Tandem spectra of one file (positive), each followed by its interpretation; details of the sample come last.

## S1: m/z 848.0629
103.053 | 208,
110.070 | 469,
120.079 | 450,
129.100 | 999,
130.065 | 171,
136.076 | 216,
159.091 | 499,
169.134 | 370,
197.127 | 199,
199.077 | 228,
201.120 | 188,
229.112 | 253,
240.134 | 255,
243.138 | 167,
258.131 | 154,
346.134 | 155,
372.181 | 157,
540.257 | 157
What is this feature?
Small ions: 169.134 C9H17N2O+, 136.076 C8H10NO+, 130.065 C9H8N+. RT 8.0 min.

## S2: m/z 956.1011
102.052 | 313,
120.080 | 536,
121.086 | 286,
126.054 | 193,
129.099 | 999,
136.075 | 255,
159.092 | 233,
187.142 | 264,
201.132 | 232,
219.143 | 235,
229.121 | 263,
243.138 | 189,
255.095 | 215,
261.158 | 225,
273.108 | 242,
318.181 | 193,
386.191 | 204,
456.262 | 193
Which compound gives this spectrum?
Small ions: 121.086 C5H13O3+. RT 8.0 min.

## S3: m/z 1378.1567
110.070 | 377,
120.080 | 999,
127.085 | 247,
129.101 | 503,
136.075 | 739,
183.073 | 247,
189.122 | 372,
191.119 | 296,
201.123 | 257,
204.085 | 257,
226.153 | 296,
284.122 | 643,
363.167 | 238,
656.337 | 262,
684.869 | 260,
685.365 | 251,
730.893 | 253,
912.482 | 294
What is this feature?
No annotation. RT 6.9 min.

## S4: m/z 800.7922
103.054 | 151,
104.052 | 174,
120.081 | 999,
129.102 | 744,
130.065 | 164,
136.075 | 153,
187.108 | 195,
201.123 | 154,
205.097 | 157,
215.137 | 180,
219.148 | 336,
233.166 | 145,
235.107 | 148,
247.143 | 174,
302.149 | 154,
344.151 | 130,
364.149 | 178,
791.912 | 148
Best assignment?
Small ions: 130.065 C9H8N+, 103.054 C8H7+. RT 7.7 min.

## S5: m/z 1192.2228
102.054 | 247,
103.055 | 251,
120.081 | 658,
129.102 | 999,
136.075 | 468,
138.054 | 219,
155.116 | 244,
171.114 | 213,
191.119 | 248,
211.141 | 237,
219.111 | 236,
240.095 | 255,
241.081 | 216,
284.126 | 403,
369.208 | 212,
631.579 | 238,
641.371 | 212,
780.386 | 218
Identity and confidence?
Small ions: 102.054 C4H8NO2+. RT 6.9 min.

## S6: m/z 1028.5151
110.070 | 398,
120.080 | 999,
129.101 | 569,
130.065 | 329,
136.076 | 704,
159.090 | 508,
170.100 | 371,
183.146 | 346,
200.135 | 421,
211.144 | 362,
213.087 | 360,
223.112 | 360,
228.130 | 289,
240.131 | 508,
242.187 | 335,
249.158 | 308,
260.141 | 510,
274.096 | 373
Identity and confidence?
Small ions: 136.076 C8H10NO+, 130.065 C9H8N+. RT 7.6 min.

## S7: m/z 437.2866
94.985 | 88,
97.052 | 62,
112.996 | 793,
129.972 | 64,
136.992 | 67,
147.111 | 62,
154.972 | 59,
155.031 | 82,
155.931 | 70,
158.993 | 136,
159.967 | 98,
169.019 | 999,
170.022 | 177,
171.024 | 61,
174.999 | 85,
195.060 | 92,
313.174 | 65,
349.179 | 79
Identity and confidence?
Small ions: 147.111 C6H15N2O2+. RT 11.8 min.

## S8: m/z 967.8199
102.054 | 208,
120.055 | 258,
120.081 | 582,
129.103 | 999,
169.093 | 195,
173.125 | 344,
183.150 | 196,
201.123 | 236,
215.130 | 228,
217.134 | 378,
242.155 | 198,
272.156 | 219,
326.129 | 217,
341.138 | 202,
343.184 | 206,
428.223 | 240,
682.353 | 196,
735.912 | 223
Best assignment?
Small ions: 102.054 C4H8NO2+. RT 7.0 min.

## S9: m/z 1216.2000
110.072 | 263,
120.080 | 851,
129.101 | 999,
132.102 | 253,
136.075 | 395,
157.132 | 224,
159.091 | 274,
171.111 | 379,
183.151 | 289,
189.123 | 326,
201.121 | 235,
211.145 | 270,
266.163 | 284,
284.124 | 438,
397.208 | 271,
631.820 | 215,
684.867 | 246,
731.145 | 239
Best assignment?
Not annotated. RT 6.9 min.

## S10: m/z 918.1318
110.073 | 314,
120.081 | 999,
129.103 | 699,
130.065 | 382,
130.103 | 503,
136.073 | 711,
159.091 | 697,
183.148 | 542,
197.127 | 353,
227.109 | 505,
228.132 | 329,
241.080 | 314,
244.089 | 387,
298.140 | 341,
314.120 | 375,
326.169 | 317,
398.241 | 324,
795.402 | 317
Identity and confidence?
Small ions: 130.065 C9H8N+. RT 8.0 min.

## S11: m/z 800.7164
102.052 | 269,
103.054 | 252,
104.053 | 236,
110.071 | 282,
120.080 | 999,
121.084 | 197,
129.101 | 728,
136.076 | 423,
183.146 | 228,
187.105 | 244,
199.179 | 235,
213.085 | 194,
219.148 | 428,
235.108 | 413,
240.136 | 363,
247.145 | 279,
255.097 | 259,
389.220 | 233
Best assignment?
Small ions: 103.054 C8H7+. RT 7.8 min.

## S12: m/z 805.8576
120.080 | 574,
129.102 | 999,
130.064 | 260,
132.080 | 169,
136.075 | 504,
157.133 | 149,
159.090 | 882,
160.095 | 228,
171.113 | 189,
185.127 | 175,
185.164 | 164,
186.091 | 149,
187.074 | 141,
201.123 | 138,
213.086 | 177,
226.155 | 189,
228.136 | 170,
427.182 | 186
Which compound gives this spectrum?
Small ions: 132.080 C9H10N+. RT 7.1 min.

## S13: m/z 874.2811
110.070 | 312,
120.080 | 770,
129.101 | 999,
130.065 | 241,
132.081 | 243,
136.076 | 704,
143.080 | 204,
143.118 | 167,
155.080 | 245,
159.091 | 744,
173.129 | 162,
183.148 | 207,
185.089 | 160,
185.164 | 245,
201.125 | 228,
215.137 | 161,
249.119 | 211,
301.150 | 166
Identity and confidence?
Small ions: 132.081 C9H10N+, 130.065 C9H8N+. RT 7.1 min.

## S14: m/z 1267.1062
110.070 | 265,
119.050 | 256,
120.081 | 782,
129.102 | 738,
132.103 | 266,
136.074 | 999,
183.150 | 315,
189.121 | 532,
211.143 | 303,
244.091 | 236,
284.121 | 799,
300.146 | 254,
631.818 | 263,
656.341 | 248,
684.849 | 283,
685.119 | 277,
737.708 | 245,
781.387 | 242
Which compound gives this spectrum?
Small ions: 132.103 C6H14NO2+. RT 6.9 min.

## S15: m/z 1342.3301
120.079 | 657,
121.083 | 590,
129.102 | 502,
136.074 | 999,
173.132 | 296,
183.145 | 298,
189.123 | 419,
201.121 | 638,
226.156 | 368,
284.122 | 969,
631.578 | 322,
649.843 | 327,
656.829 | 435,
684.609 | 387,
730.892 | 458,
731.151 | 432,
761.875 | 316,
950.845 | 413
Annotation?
Small ions: 173.132 C13H17+. RT 6.9 min.

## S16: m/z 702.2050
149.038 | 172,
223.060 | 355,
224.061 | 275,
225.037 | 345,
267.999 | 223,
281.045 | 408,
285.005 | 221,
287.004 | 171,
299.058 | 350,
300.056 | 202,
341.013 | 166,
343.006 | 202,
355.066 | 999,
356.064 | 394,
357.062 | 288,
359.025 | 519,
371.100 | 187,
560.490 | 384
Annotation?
Likely siloxane background ion. RT 13.6 min.

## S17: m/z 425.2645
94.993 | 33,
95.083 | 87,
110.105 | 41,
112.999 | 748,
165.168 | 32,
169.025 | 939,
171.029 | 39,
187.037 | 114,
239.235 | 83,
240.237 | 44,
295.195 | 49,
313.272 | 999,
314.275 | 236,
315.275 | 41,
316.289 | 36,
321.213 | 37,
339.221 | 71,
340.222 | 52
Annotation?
Tentatively CCCCCCCCCCCCCCCC(=O)OCC(O)COP(=O)(O)OC or a related isomer (C20H41O7P, [M+H]+). Class: Glycerophospholipids. RT 9.7 min.
Annotated peaks: 112.999 CH6O4P+; 169.025 C4H10O5P+; 239.235 C16H31O+; 313.272 C19H37O3+
Structure candidates for C20H41O7P [M+H]+, most likely first: CCCCCCCCCCCCCCCC(=O)OCC(O)COP(=O)(O)OC (59%); CCCCCCCCCCCCCCCC(=O)OC(CO)COP(=O)(O)OC (in silico) (5%); something else (36%)

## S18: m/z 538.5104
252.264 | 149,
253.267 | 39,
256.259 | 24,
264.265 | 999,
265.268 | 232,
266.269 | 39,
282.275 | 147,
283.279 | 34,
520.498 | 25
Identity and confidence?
Best ion formula, uncertain: C34H66NO3+. What was isolated is the M+2 isotope of that ion. RT 13.7 min.

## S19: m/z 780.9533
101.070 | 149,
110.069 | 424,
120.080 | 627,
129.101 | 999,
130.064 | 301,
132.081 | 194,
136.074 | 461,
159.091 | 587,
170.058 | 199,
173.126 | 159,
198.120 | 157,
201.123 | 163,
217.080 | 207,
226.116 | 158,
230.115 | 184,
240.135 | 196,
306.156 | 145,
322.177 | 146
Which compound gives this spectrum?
Small ions: 132.081 C9H10N+, 101.070 C4H9N2O+. RT 7.9 min.

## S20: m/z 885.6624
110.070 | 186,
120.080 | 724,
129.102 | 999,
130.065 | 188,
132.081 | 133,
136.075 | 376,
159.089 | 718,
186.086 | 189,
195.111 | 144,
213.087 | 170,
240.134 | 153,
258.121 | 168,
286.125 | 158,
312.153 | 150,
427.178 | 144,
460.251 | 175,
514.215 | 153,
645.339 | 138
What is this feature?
Small ions: 132.081 C9H10N+, 130.065 C9H8N+. RT 7.0 min.

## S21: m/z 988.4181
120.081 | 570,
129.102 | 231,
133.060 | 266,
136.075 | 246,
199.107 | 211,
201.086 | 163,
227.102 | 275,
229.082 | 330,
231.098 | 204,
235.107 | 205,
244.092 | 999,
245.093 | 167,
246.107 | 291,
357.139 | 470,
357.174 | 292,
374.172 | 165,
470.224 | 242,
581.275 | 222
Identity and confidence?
No confident match or formula. RT 7.0 min.

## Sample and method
Organism or sample type: Homo sapiens
Acquired on: maXis
Method: aqueous extract, maXis
Material: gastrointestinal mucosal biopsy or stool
Project: Human dataset
